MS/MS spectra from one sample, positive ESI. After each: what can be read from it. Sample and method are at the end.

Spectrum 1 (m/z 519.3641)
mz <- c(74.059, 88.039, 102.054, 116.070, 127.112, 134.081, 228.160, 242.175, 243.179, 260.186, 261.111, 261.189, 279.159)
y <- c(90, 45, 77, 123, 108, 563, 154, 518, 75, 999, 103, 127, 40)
annotation <- c("C3H8NO+", "C3H6NO2+", "C4H8NO2+", "C5H10NO2+", "C8H15O+", "C5H12NO3+", "C12H22NO3+", "C13H24NO3+", NA, "C13H26NO4+", "C15H17O4+", NA, "C16H23O4+")
Annotation: Tentative composition C26H51N2O8+. Another ion of the same compound would help confirm this. Confidence 0.65. Retention 411 s.

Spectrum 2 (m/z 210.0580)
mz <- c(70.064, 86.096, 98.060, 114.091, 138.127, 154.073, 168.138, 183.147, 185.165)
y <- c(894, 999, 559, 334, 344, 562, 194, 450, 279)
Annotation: Fragments with one fitting formula: 70.064 C4H8N+. Commonly read as 70.064 (proline immonium), though other structures fit. No confident formula. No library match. Retention 272 s.

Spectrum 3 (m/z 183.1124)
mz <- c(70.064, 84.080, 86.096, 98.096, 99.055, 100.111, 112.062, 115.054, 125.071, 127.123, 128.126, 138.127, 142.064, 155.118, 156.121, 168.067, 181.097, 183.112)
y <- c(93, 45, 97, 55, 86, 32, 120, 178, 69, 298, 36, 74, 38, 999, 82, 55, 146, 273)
annotation <- c("C4H8N+", "C5H10N+ (loss of C4H5NO2)", "C5H12N+ (loss of C4H3NO2)", "C6H12N+ (loss of C3H3NO2)", "C4H7N2O+ (loss of C5H8O)", NA, NA, NA, "C6H9N2O+ (loss of C3H6O)", "C7H15N2+ (loss of C2O2)", NA, NA, NA, "C8H15N2O+ (loss of CO)", NA, NA, NA, "precursor")
Annotation: C9H15N2O2+; most likely C9H14N2O2 as [M+H]+. No structure assigned. Confidence 0.78. Retention 173 s.
Possible structures for C9H14N2O2 [M+H]+ (probability): Cyclo(dehydroala-Leu), C=C1NC(=O)C(CC(C)C)NC1=O (0.25) | Brevibactin B, CC=C1NC(=O)C(C(C)C)NC1=O (0.04) | not listed (0.71)

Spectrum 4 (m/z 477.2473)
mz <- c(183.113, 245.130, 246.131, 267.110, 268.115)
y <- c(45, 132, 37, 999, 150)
annotation <- c(NA, "C14H22KO+", NA, "C11H20KN2O3+", NA)
Annotation: C22H38KN4O5+; most likely C22H38N4O5 as [M+K]+. No structure assigned. Another ion of the same compound would help confirm this. Confidence 0.78. Retention 216 s.

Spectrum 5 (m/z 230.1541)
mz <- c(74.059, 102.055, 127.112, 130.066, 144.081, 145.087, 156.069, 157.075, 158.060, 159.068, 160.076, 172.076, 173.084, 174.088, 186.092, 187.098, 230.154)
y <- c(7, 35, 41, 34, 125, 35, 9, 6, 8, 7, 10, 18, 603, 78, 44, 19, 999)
annotation <- c(NA, NA, "C8H15O+", "C9H8N+", "C10H10N+ (loss of C5H10O)", NA, NA, NA, NA, NA, NA, NA, "C11H11NO+•", NA, "C12H12NO+ (loss of C3H8)", NA, "precursor")
Annotation: Tentatively 3-Methyl-2-pentyl-1H-quinolin-4-one, CCCCCc1[nH]c2ccccc2c(=O)c1C (C15H19NO, [M+H]+). Likely class: Quinolines and derivatives. Confidence 0.62. Retention 430 s.
Possible structures for C15H19NO [M+H]+ (probability): 3-Methyl-2-pentyl-1H-quinolin-4-one, CCCCCc1[nH]c2ccccc2c(=O)c1C (0.62) | 1-Methyl-2-pentyl-4(1H)-quinolinone, CCCCCc1cc(=O)c2ccccc2n1C (0.04) | 2-methyl-3-pentyl-1H-quinolin-4-one, CCCCCc1c(C)[nH]c2ccccc2c1=O (0.04) | not listed (0.30)

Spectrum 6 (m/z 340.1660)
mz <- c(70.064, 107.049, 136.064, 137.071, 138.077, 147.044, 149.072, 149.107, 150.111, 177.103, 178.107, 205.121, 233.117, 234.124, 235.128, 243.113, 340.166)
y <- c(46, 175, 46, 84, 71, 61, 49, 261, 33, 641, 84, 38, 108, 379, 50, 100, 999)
annotation <- c("C4H8N+", "C7H7O+", NA, "C7H9N2O+", NA, "C9H7O2+", "C8H9N2O+", "C9H13N2+", NA, "C10H13N2O+", NA, NA, "C14H17O3+", "C12H16N3O2+", NA, "C14H15N2O2+ (loss of C5H7NO)", "precursor")
Annotation: Tentative composition C19H22N3O3+. A better scan would help confirm this. Confidence 0.87. Retention 317 s.

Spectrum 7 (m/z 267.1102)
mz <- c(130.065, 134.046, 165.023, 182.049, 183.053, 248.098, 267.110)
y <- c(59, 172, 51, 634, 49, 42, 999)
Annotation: Tentative composition C11H16N5OS+. The selected precursor is its M+1 isotope peak. Confidence 0.58. Retention 250 s.

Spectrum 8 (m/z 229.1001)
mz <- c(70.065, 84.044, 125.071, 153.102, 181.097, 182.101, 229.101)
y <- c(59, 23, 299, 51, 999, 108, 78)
annotation <- c("C4H8N+", NA, "C6H9N2O+", "C8H13N2O+ (loss of C2H4OS)", "C9H13N2O2+ (loss of CH4S)", NA, "precursor")
Annotation: Tentatively cyclo(methionylpropyl), CSCCC1NC(=O)C2CCCN2C1=O or a related isomer (C10H16N2O2S, [M+H]+). Confidence 0.60. Retention 110 s.
Possible structures for C10H16N2O2S [M+H]+ (probability): cyclo(methionylpropyl), CSCCC1NC(=O)C2CCCN2C1=O (0.60) | not listed (0.40)

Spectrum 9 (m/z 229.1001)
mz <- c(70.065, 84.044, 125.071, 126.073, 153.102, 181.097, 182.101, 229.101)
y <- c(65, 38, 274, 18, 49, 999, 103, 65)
annotation <- c("C4H8N+", NA, "C6H9N2O+", NA, "C8H13N2O+ (loss of C2H4OS)", "C9H13N2O2+ (loss of CH4S)", NA, "precursor")
Annotation: Tentatively cyclo(methionylpropyl), CSCCC1NC(=O)C2CCCN2C1=O or a related isomer (C10H16N2O2S, [M+H]+). Confidence 0.60. Retention 171 s.
Possible structures for C10H16N2O2S [M+H]+ (probability): cyclo(methionylpropyl), CSCCC1NC(=O)C2CCCN2C1=O (0.60) | not listed (0.40)

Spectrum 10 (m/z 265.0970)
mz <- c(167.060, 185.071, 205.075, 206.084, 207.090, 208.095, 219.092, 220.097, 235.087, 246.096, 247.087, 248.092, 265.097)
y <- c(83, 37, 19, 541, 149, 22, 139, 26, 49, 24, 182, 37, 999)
annotation <- c("C11H7N2+ (piece *c1nccc2c1[nH]c1ccccc12)", "C11H9N2O+ (loss of C5H4O)", NA, "C14H10N2+•", NA, NA, "C15H11N2+ (loss of CH2O2)", NA, "C15H11N2O+ (loss of CH2O)", NA, "C16H11N2O+ (loss of H2O)", NA, "precursor")
Annotation: Likely Perlolyrine, OCc1ccc(-c2nccc3c2[nH]c2ccccc23)o1 (C16H12N2O2, [M+H]+). Confidence 0.74. Retention 289 s.
Possible structures for C16H12N2O2 [M+H]+ (probability): Perlolyrine, OCc1ccc(-c2nccc3c2[nH]c2ccccc23)o1 (0.74) | not listed (0.26)

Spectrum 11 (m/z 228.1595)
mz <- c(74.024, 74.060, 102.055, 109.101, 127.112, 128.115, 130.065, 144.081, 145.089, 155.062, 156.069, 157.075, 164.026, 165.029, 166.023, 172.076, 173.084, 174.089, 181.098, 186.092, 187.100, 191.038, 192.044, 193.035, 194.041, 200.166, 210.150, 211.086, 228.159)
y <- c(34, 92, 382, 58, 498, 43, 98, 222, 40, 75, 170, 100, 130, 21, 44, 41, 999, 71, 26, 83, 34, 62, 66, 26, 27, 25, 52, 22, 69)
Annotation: Composition C12H22NO3+; not identified further. Much of the strong signal is not assigned to this ion. Retention 429 s.

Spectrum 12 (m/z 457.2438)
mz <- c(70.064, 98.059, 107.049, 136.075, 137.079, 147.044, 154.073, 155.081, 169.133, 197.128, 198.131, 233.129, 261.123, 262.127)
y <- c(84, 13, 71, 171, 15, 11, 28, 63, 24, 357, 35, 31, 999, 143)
annotation <- c("C4H8N+", NA, "C7H7O+", "C8H10NO+", NA, NA, NA, "C7H11N2O2+", NA, "C10H17N2O2+", NA, NA, "C14H17N2O3+", NA)
Annotation: Tentatively Mabetailiamide, CC(C)C1NC(=O)C2CCCN2C(=O)C(Cc2ccc(O)cc2)NC(=O)C2CCCN2C1=O or a related isomer (C24H32N4O5, [M+H]+). Likely class: Carboxylic acids and derivatives. Confidence 0.60. Retention 105 s.
Possible structures for C24H32N4O5 [M+H]+ (probability): Mabetailiamide, CC(C)C1NC(=O)C2CCCN2C(=O)C(Cc2ccc(O)cc2)NC(=O)C2CCCN2C1=O (0.60) | not listed (0.40)

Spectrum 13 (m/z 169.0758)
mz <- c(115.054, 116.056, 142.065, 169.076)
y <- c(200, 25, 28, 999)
annotation <- c("C9H7+ (loss of C2H2N2)", NA, "C10H8N+ (loss of HCN)", "precursor")
Annotation: Tentatively Norharman, c1ccc2c(c1)[nH]c1cnccc12 (C11H8N2, [M+H]+). Confidence 0.54. Retention 200 s.
Possible structures for C11H8N2 [M+H]+ (probability): Norharman, c1ccc2c(c1)[nH]c1cnccc12 (0.54) | 5-Carboline, c1ccc2c(c1)[nH]c1ccncc12 (0.04) | not listed (0.42)

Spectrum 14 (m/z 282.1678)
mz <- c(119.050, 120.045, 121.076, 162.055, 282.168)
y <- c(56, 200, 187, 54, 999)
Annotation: Composition C13H25NNaO4+; not identified further. Another ion of the same compound would help confirm this. Retention 419 s.

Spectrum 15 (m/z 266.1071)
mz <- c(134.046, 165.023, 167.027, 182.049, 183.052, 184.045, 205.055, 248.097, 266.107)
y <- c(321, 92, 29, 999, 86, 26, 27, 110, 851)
annotation <- c("C5H4N5+", "C6H5N4S+ (piece *c1nc(SC)nc2nc[nH]c12)", NA, "C6H8N5S+ (piece *Nc1nc(SC)nc2nc[nH]c12)", NA, NA, NA, "C11H14N5S+ (loss of H2O)", "precursor")
Annotation: Likely CSc1nc(NCC=C(C)CO)c2[nH]cnc2n1 (C11H15N5OS, [M+H]+). Likely class: Imidazopyrimidines. Confidence 0.73. Retention 262 s.
Possible structures for C11H15N5OS [M+H]+ (probability): CSc1nc(NCC=C(C)CO)c2[nH]cnc2n1 (0.73) | not listed (0.27)

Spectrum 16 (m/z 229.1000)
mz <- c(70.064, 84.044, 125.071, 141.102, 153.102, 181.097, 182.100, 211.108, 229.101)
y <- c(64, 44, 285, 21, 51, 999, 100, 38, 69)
annotation <- c("C4H8N+", "C4H6NO+", "C6H9N2O+", NA, "C8H13N2O+ (loss of C2H4OS)", "C9H13N2O2+ (loss of CH4S)", NA, NA, "precursor")
Annotation: Tentatively cyclo(methionylpropyl), CSCCC1NC(=O)C2CCCN2C1=O or a related isomer (C10H16N2O2S, [M+H]+). Confidence 0.60. Retention 64 s.
Possible structures for C10H16N2O2S [M+H]+ (probability): cyclo(methionylpropyl), CSCCC1NC(=O)C2CCCN2C1=O (0.60) | not listed (0.40)

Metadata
Organism: Burkholderia
MS platform: impact
Medium: LB
Time: 24 h
Extract: ethyl acetate
Strain: Burkholderia ambifaria H14274
Title: Burkholderia trimethoprim LB
MassIVE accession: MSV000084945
